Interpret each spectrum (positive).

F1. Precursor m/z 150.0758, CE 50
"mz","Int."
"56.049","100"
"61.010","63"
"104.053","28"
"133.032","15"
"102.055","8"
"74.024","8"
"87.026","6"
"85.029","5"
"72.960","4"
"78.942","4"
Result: C5H12NO4+; most likely C5H11NO4 as [M+H]+. No structure assigned. Some main peaks are unassigned, so the spectrum may be mixed. The spectrum may be mixed. Retention time: 18.5 min.

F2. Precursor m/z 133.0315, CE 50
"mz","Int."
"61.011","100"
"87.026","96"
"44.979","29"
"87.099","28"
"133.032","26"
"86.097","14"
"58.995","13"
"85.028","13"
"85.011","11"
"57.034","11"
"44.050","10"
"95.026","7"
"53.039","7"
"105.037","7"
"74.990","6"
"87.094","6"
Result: Mass differences fit CH2O2 to 87.026. Low-mass fragments fit 85.028 C4H5O2+, 57.034 C3H5O+, 53.039 C4H5+. No formula scored well. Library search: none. The spectrum may be mixed. Retention time: 18.5 min.

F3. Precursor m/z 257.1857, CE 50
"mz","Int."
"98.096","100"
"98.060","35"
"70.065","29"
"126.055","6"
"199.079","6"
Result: Best ion formula, uncertain: C13H25N2O3+. The spectrum may be mixed. Retention time: 18.5 min.
Peak formulas, by exact mass: 70.065: C4H8N+; 98.060: C5H8NO+; 98.096: C6H12N+; 126.055: C6H8NO2+

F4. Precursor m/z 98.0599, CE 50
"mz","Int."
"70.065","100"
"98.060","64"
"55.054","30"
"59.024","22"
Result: C5H8NO+; most likely C5H7NO as [M+H]+. No structure assigned. Retention time: 18.5 min.
Peak formulas, by exact mass: 55.054: C4H7+; 70.065: C4H8N+; 98.060: precursor

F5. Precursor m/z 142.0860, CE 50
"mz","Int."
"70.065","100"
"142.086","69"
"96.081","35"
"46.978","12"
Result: C7H12NO2+; most likely C7H11NO2 as [M+H]+. No structure assigned. Retention time: 18.5 min.
Peak formulas, by exact mass: 70.065: C4H8N+; 96.081: C6H10N+; 142.086: precursor

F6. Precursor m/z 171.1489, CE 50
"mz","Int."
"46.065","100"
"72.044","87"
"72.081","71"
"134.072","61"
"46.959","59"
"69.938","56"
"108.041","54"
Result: C9H19N2O+; most likely C9H18N2O as [M+H]+. No structure assigned. Retention time: 18.5 min.
Peak formulas, by exact mass: 46.065: C2H8N+; 72.044: C3H6NO+; 72.081: C4H10N+
Chance of each structure for C9H18N2O [M+H]+: CC(C)C(N)C(=O)N1CCCC1 14%; none of these 86%

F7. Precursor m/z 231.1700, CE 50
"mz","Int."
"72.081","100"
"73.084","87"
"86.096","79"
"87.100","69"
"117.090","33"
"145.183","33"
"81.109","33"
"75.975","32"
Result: C11H23N2O3+; most likely C11H22N2O3 as [M+H]+. No structure assigned. Retention time: 18.5 min.

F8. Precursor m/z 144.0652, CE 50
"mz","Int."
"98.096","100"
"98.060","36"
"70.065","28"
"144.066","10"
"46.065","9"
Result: Ion formula C6H10NO3+; adduct and structure open. The spectrum may be mixed. Retention time: 18.5 min.

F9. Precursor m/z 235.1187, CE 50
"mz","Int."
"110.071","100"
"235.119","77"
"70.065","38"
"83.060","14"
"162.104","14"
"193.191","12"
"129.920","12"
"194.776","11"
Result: [M+H]+ of C11H14N4O2, probably Cyclo(his-pro), O=C1C(Cc2cnc[nH]2)N=C(O)C2CCCN12. Class: Carboxylic acids and derivatives. Retention time: 18.5 min.
Peak formulas, by exact mass: 70.065: C4H8N+ pyrrolinium (proline/pyrrolidine immonium); 83.060: C4H7N2+ from *Cc1cnc[nH]1; 110.071: C5H8N3+ histidine immonium; 235.119: precursor
Chance of each structure for C11H14N4O2 [M+H]+: Cyclo(his-pro), O=C1C(Cc2cnc[nH]2)N=C(O)C2CCCN12 83%; none of these 17%

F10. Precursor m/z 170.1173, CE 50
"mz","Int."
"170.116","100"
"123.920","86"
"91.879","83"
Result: Ion formula C9H16NO2+; adduct and structure open. This scan alone may not settle the call. Retention time: 18.5 min.

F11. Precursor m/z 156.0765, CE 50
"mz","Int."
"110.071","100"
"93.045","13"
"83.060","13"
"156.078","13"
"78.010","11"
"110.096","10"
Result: C6H10N3O2+; most likely C6H9N3O2 as [M+H]+. No structure assigned. Retention time: 18.5 min.
Peak formulas, by exact mass: 83.060: C4H7N2+; 93.045: C5H5N2+; 110.071: C5H8N3+; 156.078: precursor
Chance of each structure for C6H9N3O2 [M+H]+: histidine, NC(Cc1c[nH]cn1)C(=O)O 37%; none of these 63%

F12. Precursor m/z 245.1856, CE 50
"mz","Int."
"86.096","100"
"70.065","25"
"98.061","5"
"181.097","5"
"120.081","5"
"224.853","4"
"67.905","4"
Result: Tentatively H-Leu-Ile-OH, CCC(C)C(NC(=O)C(N)CC(C)C)C(=O)O or a related isomer (C12H24N2O3, [M+H]+). Class: Carboxylic acids and derivatives. Retention time: 18.5 min.
Peak formulas, by exact mass: 70.065: C4H8N+; 86.096: C5H12N+; 98.061: C5H8NO+; 120.081: C8H10N+

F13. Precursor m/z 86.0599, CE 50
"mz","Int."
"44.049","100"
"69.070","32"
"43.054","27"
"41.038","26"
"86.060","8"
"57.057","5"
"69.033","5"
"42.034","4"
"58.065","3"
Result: C4H8NO+; most likely C4H7NO as [M+H]+. No structure assigned. The spectrum may be mixed. Retention time: 18.5 min.
Peak formulas, by exact mass: 41.038: C3H5+; 42.034: C2H4N+; 43.054: C3H7+; 44.049: C2H6N+; 69.033: C4H5O+; 86.060: precursor
Chance of each structure for C4H7NO [M+H]+: pyrrolidin-3-one, O=C1CCNC1 10%; 2-methylazetidin-3-one, CC1NCC1=O 3%; none of these 87%

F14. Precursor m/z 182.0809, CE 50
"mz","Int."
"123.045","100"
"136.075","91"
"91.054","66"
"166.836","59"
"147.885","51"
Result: Tentatively Tyrosine, NC(Cc1ccc(O)cc1)C(=O)O or a related isomer (C9H11NO3, [M+H]+). Retention time: 18.5 min.
Peak formulas, by exact mass: 91.054: C7H7+; 123.045: C7H7O2+; 136.075: C8H10NO+
Chance of each structure for C9H11NO3 [M+H]+: Tyrosine, NC(Cc1ccc(O)cc1)C(=O)O 37%; 3-Hydroxyphenylalanine, NC(Cc1cccc(O)c1)C(=O)O 5%; none of these 58%

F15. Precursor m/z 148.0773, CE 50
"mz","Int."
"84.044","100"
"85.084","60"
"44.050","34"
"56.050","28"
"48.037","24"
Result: Low-mass fragments fit 56.050 C3H6N+, 44.050 C2H6N+. No formula scored well. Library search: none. The spectrum may be mixed. Retention time: 18.5 min.

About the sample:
Source: Escherichia coli
MS platform: Thermo Orbitrap Exploris 240
Strain: clinical isolate
Time: 2 h
Dose: 4x MIC
Material: culture supernatant
Title: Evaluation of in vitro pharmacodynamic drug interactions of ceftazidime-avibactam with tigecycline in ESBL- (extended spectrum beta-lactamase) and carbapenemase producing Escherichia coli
